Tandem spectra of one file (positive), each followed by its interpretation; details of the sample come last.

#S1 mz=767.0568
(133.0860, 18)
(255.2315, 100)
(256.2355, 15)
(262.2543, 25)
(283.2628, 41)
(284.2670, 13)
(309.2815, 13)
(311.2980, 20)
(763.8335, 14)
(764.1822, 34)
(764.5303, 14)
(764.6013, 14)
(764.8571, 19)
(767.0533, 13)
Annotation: Formula: undetermined. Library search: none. Observed at 9.5 min.

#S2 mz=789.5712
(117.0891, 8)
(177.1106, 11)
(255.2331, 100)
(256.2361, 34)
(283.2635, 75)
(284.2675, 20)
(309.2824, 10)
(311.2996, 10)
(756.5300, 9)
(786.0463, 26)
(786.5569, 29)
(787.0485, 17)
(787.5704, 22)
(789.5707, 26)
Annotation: Formula: undetermined. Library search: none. Observed at 9.4 min.

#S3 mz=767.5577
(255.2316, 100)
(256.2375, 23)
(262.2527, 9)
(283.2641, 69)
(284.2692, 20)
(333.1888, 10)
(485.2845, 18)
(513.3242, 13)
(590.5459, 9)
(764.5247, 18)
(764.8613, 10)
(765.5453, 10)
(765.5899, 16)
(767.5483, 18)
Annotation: Formula: undetermined. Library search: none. Observed at 9.4 min.

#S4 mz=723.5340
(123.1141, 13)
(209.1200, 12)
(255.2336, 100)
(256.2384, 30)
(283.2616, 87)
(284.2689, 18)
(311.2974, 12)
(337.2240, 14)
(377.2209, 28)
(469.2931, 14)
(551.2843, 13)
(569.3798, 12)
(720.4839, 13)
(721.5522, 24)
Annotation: Formula: undetermined. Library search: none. Observed at 9.6 min.

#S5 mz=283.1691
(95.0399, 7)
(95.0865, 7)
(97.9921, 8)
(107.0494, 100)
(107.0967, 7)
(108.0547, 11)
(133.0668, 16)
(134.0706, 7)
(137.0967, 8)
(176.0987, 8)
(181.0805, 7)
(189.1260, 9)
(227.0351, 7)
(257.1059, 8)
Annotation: The ion is C19H23O2+. A better scan would help confirm this. Observed at 4.3 min.
Assigned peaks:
95.0865 C7H11+ (C12H12O2 lost)
107.0494 C7H7O+ (C12H16O lost)
137.0967 C9H13O+ (C10H10O lost)

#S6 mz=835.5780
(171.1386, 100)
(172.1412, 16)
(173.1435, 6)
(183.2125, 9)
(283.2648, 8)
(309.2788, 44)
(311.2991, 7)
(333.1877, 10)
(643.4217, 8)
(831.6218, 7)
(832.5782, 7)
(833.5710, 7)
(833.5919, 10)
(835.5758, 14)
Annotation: By mass alone: 171.1386 C10H19O2+. Formula: undetermined. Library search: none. Observed at 9.1 min.

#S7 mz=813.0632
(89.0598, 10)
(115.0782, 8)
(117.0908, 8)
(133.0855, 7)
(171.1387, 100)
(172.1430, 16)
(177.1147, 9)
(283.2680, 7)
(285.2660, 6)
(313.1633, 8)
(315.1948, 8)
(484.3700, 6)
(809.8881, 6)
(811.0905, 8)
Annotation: By mass alone: 171.1387 C10H19O2+, 89.0598 C4H9O2+. Formula: undetermined. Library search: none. Observed at 9.1 min.

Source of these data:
Sample origin: Homo sapiens
MS platform: maXis
Clinical group: transplant recipients, chronic illness
Time: lab visit
Side: Right
Method: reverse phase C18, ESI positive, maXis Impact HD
Material: face skin swab
Extract: methanol 100%
Treatment: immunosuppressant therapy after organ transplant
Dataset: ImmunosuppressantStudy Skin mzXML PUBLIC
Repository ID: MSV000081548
